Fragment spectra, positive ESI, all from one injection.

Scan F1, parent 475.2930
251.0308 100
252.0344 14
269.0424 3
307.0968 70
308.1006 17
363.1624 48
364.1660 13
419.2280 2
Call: Tentative composition C26H35N8O+. Another ion of the same compound would help confirm this. Some main peaks are unassigned, so the spectrum may be mixed. Retention time: 340 s.

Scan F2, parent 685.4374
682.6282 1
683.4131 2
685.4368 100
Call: Composition C42H63NaO4P+; not identified further. Another ion of the same compound would help confirm this. Retention time: 494 s.

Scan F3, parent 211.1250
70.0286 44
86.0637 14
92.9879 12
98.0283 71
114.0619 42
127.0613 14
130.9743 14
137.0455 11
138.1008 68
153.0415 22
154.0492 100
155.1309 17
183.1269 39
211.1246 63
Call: Formula: undetermined. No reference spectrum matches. Retention time: 269 s.

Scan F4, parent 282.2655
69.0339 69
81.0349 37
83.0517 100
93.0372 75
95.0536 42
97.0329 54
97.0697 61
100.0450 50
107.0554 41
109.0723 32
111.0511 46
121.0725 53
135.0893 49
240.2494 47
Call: Small ions: 69.0339 C4H5O+. Formula: undetermined. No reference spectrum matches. Retention time: 358 s.

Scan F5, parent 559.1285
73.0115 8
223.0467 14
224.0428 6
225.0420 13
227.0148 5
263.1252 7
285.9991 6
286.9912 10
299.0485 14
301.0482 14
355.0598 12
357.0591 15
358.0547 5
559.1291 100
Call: Tentative composition C26H25ClN6NaO3S+. This scan alone may not settle the call. Retention time: 372 s.
Structure candidates for C26H25ClN6O3S [M+Na]+, most likely first: N#CCCN(C1CCCC1)S(=O)(=O)c1ccc(Nc2ncc3c(n2)-c2ccc(Cl)cc2NC(=O)C3)cc1 (0.08); [C-]#[N+]CCN(C1CCCC1)S(=O)(=O)c1ccc(Nc2ncc3c(n2)-c2ccc(Cl)cc2NC(=O)C3)cc1 (0.03); not listed (0.89)
Fragment ions: 73.0115: C3H5S+; 223.0467: C6H9ClN6Na+; 224.0428: C10H7N3NaO2+; 227.0148: C8H8ClN4S+; 285.9991: C11H6ClN3NaO3+; 357.0591: C22H13O3S+; 559.1291: C26H25ClN6NaO3S+ (precursor)

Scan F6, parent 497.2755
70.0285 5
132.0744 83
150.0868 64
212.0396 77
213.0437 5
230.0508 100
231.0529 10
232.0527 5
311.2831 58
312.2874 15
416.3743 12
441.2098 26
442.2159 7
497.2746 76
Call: Tentative composition C26H34N8NaO+. This scan alone may not settle the call. Retention time: 342 s.

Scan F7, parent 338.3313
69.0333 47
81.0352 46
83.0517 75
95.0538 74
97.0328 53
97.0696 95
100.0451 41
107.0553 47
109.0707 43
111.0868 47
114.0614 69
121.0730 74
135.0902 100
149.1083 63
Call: Small ions: 69.0333 C4H5O+. Formula: undetermined. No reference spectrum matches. Retention time: 405 s.

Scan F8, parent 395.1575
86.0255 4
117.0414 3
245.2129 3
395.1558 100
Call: Tentative composition C20H24N2NaO5+. This scan alone may not settle the call. Retention time: 340 s.

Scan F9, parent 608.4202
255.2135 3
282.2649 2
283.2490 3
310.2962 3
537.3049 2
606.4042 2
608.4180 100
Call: Tentative composition C31H64NO6P2+. This scan alone may not settle the call. Retention time: 473 s.

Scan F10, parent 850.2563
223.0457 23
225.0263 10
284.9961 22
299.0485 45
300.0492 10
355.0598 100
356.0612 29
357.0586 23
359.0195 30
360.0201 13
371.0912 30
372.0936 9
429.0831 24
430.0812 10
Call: Tentative composition C42H44NO18+. Another ion of the same compound would help confirm this. Retention time: 456 s.
Fragment ions: 223.0457: C7H11O8+; 284.9961: C6H7NO12+•; 371.0912: C23H15O5+; 429.0831: C21H17O10+

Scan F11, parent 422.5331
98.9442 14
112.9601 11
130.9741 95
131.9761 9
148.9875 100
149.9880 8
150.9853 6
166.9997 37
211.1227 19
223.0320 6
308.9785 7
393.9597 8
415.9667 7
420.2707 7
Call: Likely inorganic or metal-containing ion. Retention time: 284 s.

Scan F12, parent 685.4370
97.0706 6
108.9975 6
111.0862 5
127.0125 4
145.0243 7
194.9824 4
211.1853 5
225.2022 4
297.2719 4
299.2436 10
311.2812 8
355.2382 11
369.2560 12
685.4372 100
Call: Composition C42H63NaO4P+; not identified further. Another ion of the same compound would help confirm this. Retention time: 419 s.

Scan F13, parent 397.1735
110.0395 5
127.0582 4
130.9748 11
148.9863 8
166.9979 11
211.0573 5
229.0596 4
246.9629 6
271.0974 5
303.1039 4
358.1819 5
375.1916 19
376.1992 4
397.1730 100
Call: Tentative composition C20H26N2NaO5+. This scan alone may not settle the call. Retention time: 277 s.

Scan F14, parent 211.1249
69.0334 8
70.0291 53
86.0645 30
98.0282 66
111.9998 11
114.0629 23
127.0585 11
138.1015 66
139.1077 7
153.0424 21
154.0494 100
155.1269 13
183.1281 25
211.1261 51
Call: Formula: undetermined. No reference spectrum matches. Retention time: 308 s.

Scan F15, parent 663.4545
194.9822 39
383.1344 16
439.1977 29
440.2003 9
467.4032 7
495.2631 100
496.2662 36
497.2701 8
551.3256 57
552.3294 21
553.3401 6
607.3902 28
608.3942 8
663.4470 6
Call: Composition C42H64O4P+; not identified further. This scan alone may not settle the call. Retention time: 444 s.

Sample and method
Source given for the study: Skin microbe isolates
Acquired on: impact HD
Preparation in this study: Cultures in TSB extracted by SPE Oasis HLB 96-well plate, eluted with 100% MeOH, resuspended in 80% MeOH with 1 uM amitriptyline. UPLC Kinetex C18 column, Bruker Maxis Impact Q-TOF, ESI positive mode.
Setting: human skin isolate
Extract: SPE HLB, 100% MeOH elution
Material: culture extract of skin isolate
Medium: TSB
Project: Human Skin Microbiome Isolates
Tags: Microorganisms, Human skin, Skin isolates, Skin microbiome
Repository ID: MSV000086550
